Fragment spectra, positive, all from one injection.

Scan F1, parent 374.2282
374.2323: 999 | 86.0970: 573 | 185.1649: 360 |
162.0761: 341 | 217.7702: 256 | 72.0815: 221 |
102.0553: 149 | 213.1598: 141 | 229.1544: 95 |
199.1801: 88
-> By mass alone: 102.0553 C4H8NO2+, 86.0970 C5H12N+, 72.0815 C4H10N+. Commonly read as 86.0970 (leucine or isoleucine immonium), though other structures fit. Formula candidates: C17H32N3O6+ (83% of fragment height). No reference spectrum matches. Eluted at 2.8 min.

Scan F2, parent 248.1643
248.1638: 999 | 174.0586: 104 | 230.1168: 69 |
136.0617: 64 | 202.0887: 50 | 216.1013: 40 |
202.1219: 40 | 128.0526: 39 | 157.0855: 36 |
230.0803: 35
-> The ion is C15H22NO2+. This scan alone may not settle the call. Eluted at 2.8 min.

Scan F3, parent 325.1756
325.1754: 999 (precursor) | 310.1521: 140 (C15H22N2O5+•) | 266.1624: 136 (C14H22N2O3+•) |
251.1390: 133 (C13H19N2O3+ (C3H6O2 lost)) | 307.1297: 37 | 308.1123: 17 |
279.1346: 15 (C14H19N2O4+ (C2H6O lost)) | 293.1127: 13 | 262.1069: 10 |
220.9383: 9
-> C16H25N2O5+; most likely C16H24N2O5 as [M+H]+. No structure assigned. (p = 0.86). Eluted at 2.8 min.
Structure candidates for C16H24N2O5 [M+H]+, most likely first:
  15% COC1=C(NC2=CCCCC2)CC(O)(CO)CC1=NCC(=O)O (in silico)
  85% other

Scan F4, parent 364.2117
364.2114: 999 (precursor) | 332.1855: 188 (C19H26NO4+ (CH4O lost)) | 222.1486: 31 (C13H20NO2+) |
323.1241: 19 | 136.0618: 19 | 124.1123: 18 (C8H14N+) |
346.1992: 18 | 346.1399: 17 | 314.1751: 16 (C19H24NO3+ (CH6O2 lost)) |
114.0916: 10 (C6H12NO+)
-> C20H30NO5+; most likely C20H29NO5 as [M+H]+. No structure assigned. (p = 0.79). Eluted at 2.8 min.

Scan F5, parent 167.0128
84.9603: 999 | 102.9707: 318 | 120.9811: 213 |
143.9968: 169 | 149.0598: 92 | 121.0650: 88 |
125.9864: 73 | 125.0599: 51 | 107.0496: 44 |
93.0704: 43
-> Reads as inorganic or metal-containing ion. This scan alone may not settle the call. (p = 0.78). Eluted at 2.8 min.

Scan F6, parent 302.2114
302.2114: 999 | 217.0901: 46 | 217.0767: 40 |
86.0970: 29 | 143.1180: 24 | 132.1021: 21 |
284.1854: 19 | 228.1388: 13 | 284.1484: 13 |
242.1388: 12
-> Ion formula probably C19H28NO2+. This scan alone may not settle the call. Eluted at 2.8 min.

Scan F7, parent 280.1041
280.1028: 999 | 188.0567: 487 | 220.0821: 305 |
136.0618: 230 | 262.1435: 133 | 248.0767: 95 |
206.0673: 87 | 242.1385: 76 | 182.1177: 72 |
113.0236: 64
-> By mass alone: 136.0618 C5H6N5+, 113.0236 C5H5O3+. Commonly read as 136.0618 (protonated adenine), though other structures fit. No confident formula. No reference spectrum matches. Eluted at 2.8 min.

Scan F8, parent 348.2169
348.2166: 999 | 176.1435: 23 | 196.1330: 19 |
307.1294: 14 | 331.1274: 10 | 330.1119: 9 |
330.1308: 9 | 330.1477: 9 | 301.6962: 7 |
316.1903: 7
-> No confident formula. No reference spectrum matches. Eluted at 2.9 min.

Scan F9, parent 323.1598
176.0917: 999 (C7H14NO4+) | 120.0810: 755 (C8H10N+) | 323.1631: 391 (precursor) |
144.0655: 278 (C6H10NO3+) | 116.0709: 180 (C5H10NO2+) | 84.0449: 75 (C4H6NO+) |
158.0812: 68 (C7H12NO3+) | 305.1143: 63 | 263.1390: 61 (C14H19N2O3+ (C2H4O2 lost)) |
159.0652: 44 (C7H11O4+)
-> [M+H]+ of C16H22N2O5; probably COC(=O)CCC(NC(=O)C(N)Cc1ccccc1)C(=O)OC or a near isomer. Likely class: Carboxylic acids and derivatives. (p = 0.73). Eluted at 2.9 min.
Structure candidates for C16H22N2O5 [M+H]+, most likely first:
  73% COC(=O)CCC(NC(=O)C(N)Cc1ccccc1)C(=O)OC
  27% other

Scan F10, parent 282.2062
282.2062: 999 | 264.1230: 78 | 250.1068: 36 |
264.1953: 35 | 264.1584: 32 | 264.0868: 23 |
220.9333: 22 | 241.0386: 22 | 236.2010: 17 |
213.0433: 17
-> Ion formula probably C16H28NO3+. The call may need more than this one scan. Eluted at 2.9 min.

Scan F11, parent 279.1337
279.1334: 999 (precursor) | 86.0970: 320 (C5H12N+) | 261.1233: 198 (C14H17N2O3+ (H2O lost)) |
247.1070: 87 | 233.1281: 72 (C13H17N2O2+ (CH2O2 lost)) | 262.1205: 62 |
221.2610: 55 | 219.1124: 54 (C12H15N2O2+ (C2H4O2 lost)) | 262.1043: 46 |
237.1229: 39 (C12H17N2O3+ (C2H2O lost))
-> C14H19N2O4+; most likely C14H18N2O4 as [M+H]+. No structure assigned. (p = 0.80). Eluted at 2.9 min.

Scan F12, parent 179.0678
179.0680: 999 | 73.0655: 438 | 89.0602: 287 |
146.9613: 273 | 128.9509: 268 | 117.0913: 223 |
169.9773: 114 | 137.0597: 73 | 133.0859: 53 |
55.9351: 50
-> The ion is C8H12NaO3+. This ion alone may not settle the call. Eluted at 2.9 min.

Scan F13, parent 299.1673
299.1672: 999 (precursor) | 217.0410: 124 | 123.1170: 122 (C9H15+) |
173.1326: 118 (C13H17+) | 81.0705: 117 (C6H9+) | 95.0860: 96 (C7H11+) |
141.0732: 78 (C8H13S+) | 93.0705: 77 (C7H9+) | 143.0162: 77 (C6H7O2S+) |
107.0860: 67 (C8H11+)
-> Ion formula probably C16H27O3S+. (p = 0.75). Eluted at 2.9 min.

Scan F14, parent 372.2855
372.2858: 999 (precursor) | 327.2014: 570 | 89.0603: 431 |
133.0860: 373 | 242.1750: 207 (C13H24NO3+) | 259.2018: 165 (C13H27N2O3+) |
114.0916: 150 (C6H12NO+) | 355.2592: 113 (C19H35N2O4+ (NH3 lost)) | 177.1124: 111 |
227.1755: 55 (C12H23N2O2+)
-> Ion formula probably C19H38N3O4+. (p = 0.59). Eluted at 2.9 min.

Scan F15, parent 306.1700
306.1695: 999 (precursor) | 274.1435: 142 (C16H20NO3+ (CH4O lost)) | 288.1591: 123 (C17H22NO3+ (H2O lost)) |
96.0813: 74 (C6H10N+) | 256.1331: 70 (C16H18NO2+ (CH6O2 lost)) | 228.1381: 34 (C15H18NO+ (C2H6O3 lost)) |
260.1644: 31 (C16H22NO2+ (CH2O2 lost)) | 205.0862: 24 (C12H13O3+) | 137.0598: 19 (C8H9O2+) |
220.9396: 16
-> C17H24NO4+; most likely C17H23NO4 as [M+H]+. No structure assigned. (p = 0.89). Eluted at 2.9 min.
Structure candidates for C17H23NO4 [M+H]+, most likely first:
  21% COC1CC=C2CCN3CCCC4(O)COC(=O)C=C4C23C1
  6% COC1CC=C2CCN3CCCC4(CO)OC(=O)C=C4C23C1
  4% CCC1=CC2CC3(OC(=O)C=C13)C1CCC(C(OC)OC)N21
  3% COC(=O)CCC1CC2=CC(=O)OC23CC1N1CCCCC13 (in silico)
  66% other

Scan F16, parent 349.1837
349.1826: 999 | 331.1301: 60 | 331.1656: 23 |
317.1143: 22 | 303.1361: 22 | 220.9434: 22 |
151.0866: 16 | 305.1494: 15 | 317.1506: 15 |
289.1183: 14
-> By mass alone: 151.0866 C8H11N2O+. No confident formula. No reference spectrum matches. Eluted at 3.0 min.

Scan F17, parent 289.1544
289.1545: 999 (precursor) | 257.1284: 348 (C15H17N2O2+ (CH4O lost)) | 271.1078: 125 |
271.1654: 47 | 220.0343: 23 | 146.1176: 17 (C7H16NO2+) |
86.0971: 17 (C5H12N+) | 228.1599: 15 | 211.1440: 15 |
98.0606: 14 (C5H8NO+)
-> C16H21N2O3+; most likely C16H20N2O3 as [M+H]+. No structure assigned. This scan alone may not settle the call. (p = 0.73). Eluted at 3.0 min.

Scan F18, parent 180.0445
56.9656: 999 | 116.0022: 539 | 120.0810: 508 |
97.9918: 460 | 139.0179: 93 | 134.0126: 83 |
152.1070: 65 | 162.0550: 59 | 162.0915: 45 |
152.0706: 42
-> Reads as calcium adduct ion (CaC6H10N3O+). (p = 0.77). Eluted at 3.0 min.

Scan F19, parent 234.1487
234.1486: 999 (precursor) | 202.1072: 63 | 152.0708: 53 (C8H10NO2+ (C6H10 lost)) |
216.1020: 49 | 110.0602: 39 (C6H8NO+) | 202.1226: 38 (C13H16NO+ (CH4O lost)) |
206.1174: 29 (C12H16NO2+ (C2H4 lost)) | 128.0707: 27 (C6H10NO2+) | 174.0911: 27 (C11H12NO+ (C3H8O lost)) |
202.0862: 27
-> The ion is C14H20NO2+. (p = 0.99). Eluted at 3.0 min.

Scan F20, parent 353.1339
353.1342: 999 (precursor) | 335.1252: 530 (C16H19N2O6+ (H2O lost)) | 321.1445: 260 |
335.1611: 246 | 289.1202: 192 | 321.1097: 172 (C15H17N2O6+ (CH4O lost)) |
307.1310: 151 | 336.1073: 143 | 317.1136: 108 (C16H17N2O5+ (2 H2O lost)) |
303.1335: 99
-> Ion formula probably C16H21N2O7+. (p = 0.70). Eluted at 3.0 min.

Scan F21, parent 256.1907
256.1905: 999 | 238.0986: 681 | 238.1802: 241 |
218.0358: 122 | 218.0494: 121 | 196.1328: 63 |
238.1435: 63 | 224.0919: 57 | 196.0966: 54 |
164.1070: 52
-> Ion formula probably C14H26NO3+. This scan alone may not settle the call. Eluted at 3.0 min.

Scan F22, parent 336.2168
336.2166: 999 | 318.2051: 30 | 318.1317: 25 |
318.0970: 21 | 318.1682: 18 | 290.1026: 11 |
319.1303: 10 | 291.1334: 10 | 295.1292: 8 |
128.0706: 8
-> Ion formula probably C19H30NO4+. This scan alone may not settle the call. Eluted at 3.0 min.

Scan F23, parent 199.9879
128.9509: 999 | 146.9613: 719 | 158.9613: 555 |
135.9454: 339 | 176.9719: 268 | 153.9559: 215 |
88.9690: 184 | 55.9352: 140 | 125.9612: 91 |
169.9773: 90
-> Reads as inorganic or metal-containing ion. (p = 0.80). Eluted at 3.1 min.

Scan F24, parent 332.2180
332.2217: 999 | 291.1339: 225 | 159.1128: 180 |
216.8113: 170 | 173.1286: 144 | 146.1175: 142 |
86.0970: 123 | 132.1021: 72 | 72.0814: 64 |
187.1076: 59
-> By mass alone: 173.1286 C8H17N2O2+, 159.1128 C7H15N2O2+, 146.1175 C7H16NO2+, 132.1021 C6H14NO2+, 86.0970 C5H12N+, 72.0814 C4H10N+. Commonly read as 86.0970 (leucine or isoleucine immonium), though other structures fit. No confident formula. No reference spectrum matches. Eluted at 3.1 min.

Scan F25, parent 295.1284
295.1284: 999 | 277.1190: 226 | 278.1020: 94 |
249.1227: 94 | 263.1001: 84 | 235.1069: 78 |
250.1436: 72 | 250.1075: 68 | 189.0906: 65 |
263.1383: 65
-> The ion is C14H19N2O5+. Eluted at 3.1 min.

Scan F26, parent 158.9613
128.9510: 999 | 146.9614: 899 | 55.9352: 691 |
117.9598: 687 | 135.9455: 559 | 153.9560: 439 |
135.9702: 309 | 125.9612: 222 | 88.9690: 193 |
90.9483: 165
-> Reads as inorganic or metal-containing ion. (p = 0.80). Eluted at 3.1 min.

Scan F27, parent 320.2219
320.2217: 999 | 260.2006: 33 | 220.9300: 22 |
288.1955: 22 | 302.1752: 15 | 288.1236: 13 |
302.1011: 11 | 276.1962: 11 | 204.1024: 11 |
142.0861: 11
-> Ion formula probably C19H30NO3+. Eluted at 3.1 min.

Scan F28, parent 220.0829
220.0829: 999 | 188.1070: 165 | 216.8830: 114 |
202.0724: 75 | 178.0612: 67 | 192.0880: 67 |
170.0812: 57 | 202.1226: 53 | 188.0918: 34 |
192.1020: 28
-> Ion formula probably C9H10N5O2+. The call may need more than this one scan. Eluted at 3.1 min.

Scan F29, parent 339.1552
339.1562: 999 (precursor) | 216.9182: 278 | 321.1462: 250 (C16H21N2O5+ (H2O lost)) |
321.1085: 193 | 307.1288: 159 (C15H19N2O5+ (CH4O lost)) | 216.9819: 149 |
293.1143: 86 (C14H17N2O5+ (C2H6O lost)) | 307.0945: 78 | 279.1349: 71 (C14H19N2O4+ (C2H4O2 lost)) |
322.1296: 69 (C16H20NO6+ (NH3 lost))
-> Ion formula probably C16H23N2O6+. This scan alone may not settle the call. (p = 0.89). Eluted at 3.1 min.
Structure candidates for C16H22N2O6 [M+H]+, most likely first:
  11% Pyriferine b, C=C1CCC(OC)C(=O)C1=C(O)C1(C)NC(=O)CCC(N)C(=O)O1
  89% other

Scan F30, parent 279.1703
86.0970: 999 (C5H12N+) | 247.1078: 292 | 279.1699: 258 (precursor) |
166.0863: 123 (C9H12NO2+) | 261.1235: 101 | 120.0810: 68 (C8H10N+) |
234.1126: 50 (C13H16NO3+ (C2H7N lost)) | 233.1282: 49 (C13H17N2O2+ (C2H6O lost)) | 203.1183: 40 (C12H15N2O+ (C3H8O2 lost)) |
219.1126: 39
-> [M+H]+ of C15H22N2O3; a weak lead is H-Leu-Phe-OH, CC(C)CC(N)C(=O)NC(Cc1ccccc1)C(=O)O or something close to it. Likely class: Carboxylic acids and derivatives. (p = 0.56). Eluted at 3.1 min.
Structure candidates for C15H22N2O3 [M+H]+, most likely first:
  26% H-Leu-Phe-OH, CC(C)CC(N)C(=O)NC(Cc1ccccc1)C(=O)O
  7% H-Ile-Phe, CCC(C)C(N)C(=O)NC(Cc1ccccc1)C(=O)O
  67% other

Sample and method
Organism listed for the study: Synechococcus and Environmental
Instrument: Q-Exactive HF
Preparation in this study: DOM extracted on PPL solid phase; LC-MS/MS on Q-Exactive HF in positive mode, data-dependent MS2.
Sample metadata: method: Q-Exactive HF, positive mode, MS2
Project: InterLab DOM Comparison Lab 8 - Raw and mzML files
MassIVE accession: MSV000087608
